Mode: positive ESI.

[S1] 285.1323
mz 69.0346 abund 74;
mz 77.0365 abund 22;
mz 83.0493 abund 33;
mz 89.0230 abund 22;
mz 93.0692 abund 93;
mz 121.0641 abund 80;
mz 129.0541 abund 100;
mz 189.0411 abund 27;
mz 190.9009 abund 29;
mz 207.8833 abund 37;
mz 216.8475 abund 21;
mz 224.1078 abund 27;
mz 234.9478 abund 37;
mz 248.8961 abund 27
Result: Unassigned. Elutes at 513 s.

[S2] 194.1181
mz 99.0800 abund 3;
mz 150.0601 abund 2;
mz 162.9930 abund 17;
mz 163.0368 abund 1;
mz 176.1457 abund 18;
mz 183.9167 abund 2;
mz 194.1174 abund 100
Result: Best ion formula, uncertain: C11H16NO2+. Elutes at 514 s.

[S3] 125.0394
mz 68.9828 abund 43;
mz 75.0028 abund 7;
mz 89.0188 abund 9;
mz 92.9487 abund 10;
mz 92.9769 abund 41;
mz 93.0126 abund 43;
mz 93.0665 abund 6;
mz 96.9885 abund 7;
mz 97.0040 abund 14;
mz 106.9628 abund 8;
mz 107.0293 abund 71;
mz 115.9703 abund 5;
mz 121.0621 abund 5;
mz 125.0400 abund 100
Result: Probably not a sample metabolite as such: aluminium adduct ion, AlC2H10O4+. Estimated probability 0.79. Elutes at 515 s.

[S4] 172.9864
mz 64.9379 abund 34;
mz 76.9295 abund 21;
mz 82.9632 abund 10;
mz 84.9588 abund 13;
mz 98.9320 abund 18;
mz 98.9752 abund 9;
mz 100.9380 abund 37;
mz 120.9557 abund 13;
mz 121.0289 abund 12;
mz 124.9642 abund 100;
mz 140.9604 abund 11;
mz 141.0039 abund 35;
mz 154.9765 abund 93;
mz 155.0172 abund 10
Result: Likely inorganic or metal-containing ion. This scan alone may not settle the call. Estimated probability 0.78. Elutes at 517 s.

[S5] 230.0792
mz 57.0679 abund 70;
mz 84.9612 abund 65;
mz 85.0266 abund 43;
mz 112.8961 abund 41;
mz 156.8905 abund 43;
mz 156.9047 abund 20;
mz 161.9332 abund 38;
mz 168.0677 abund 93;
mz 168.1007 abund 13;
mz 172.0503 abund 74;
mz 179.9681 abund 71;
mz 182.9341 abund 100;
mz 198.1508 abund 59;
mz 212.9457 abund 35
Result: Best ion formula, uncertain: C11H13NNaO3+. Another ion of the same compound would help confirm this. Some main peaks are unassigned, so the spectrum may be mixed. Elutes at 521 s.

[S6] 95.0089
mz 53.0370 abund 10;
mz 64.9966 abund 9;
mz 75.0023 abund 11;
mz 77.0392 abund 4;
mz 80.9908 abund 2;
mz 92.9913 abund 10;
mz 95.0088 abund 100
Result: Losses from the precursor: HF to 75.0023. Elutes at 524 s.

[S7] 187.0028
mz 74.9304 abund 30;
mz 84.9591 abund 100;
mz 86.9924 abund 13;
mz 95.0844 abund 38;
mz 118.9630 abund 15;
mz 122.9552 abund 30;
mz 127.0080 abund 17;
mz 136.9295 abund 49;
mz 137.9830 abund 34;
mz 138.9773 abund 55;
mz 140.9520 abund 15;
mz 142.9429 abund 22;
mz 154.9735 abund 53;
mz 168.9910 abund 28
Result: Likely inorganic or metal-containing ion. This scan alone may not settle the call. Estimated probability 0.78. Elutes at 526 s.

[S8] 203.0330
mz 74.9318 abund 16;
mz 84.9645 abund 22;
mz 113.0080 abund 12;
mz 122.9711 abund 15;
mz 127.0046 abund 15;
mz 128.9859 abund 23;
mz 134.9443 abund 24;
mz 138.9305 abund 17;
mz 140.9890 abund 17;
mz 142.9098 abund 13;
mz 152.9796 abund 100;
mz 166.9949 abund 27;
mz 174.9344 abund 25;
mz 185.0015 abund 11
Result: Likely inorganic or metal-containing ion. Estimated probability 0.65. Elutes at 528 s.

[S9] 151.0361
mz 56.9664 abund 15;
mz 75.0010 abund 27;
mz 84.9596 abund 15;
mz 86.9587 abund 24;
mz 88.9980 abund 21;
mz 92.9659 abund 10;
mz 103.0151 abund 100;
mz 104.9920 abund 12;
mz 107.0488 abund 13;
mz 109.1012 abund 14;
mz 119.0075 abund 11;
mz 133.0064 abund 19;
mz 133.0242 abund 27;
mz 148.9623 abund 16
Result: Losses from the precursor: H2O to 133.0242. Elutes at 530 s.

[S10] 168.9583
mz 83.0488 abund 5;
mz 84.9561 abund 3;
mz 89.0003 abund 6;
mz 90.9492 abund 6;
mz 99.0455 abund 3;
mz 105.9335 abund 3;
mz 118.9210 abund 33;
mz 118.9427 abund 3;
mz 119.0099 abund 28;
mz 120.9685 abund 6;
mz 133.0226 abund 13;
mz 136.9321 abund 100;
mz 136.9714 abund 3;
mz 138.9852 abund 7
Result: Likely inorganic or metal-containing ion. Estimated probability 0.80. Elutes at 531 s.

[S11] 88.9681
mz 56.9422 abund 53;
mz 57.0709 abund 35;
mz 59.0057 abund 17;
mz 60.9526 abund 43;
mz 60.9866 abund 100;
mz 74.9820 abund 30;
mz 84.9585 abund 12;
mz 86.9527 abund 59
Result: Likely inorganic or metal-containing ion. Estimated probability 0.80. Elutes at 532 s.

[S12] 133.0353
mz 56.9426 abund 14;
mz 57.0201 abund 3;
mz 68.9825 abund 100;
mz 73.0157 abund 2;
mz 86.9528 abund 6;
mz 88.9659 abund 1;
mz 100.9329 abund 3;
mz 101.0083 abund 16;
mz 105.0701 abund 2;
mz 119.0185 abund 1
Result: Probably not a sample metabolite as such: magnesium adduct ion, MgC3H9O4+. Estimated probability 0.74. Elutes at 533 s.

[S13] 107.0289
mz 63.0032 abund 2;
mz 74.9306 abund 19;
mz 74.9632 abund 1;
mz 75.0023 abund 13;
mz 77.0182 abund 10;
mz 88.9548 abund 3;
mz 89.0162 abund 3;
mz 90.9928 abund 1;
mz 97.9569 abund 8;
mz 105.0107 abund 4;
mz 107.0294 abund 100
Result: Losses from the precursor: CH2O to 77.0182, CH4O to 75.0023. Elutes at 534 s.

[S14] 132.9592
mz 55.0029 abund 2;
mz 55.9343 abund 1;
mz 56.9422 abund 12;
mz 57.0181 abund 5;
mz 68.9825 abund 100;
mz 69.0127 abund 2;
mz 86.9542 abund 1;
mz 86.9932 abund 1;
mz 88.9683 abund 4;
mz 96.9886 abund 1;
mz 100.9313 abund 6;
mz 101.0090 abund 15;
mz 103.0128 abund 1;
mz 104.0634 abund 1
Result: Likely inorganic or metal-containing ion. Estimated probability 0.80. Elutes at 537 s.

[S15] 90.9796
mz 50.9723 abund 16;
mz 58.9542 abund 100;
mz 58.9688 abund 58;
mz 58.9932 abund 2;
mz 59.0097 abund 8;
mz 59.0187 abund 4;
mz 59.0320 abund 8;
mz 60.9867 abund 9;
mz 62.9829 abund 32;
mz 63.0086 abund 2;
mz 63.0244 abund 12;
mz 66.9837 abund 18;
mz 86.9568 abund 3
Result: Likely inorganic or metal-containing ion. Estimated probability 0.80. Elutes at 537 s.

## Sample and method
Organism: Mus musculus
MS platform: 6545 Q-TOF LC/MS
Study design: Bronchoalveolar lavage fluid from mice with or without induced acute respiratory distress syndrome was analysed by untargeted metabolomics. ARDS mice were treated with engineered extracellular vesicles carrying IL-10 or IL-4, and compared with sham-treated and LPS-only mice and with healthy controls.
Extract: chloroform-methanol-water (1:3:1)
Health: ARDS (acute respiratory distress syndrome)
Treatment: IL-4 engineered extracellular vesicles
Latitude and longitude as deposited: 40.00 N, 83.02 W
Material: bronchoalveolar lavage fluid
Title: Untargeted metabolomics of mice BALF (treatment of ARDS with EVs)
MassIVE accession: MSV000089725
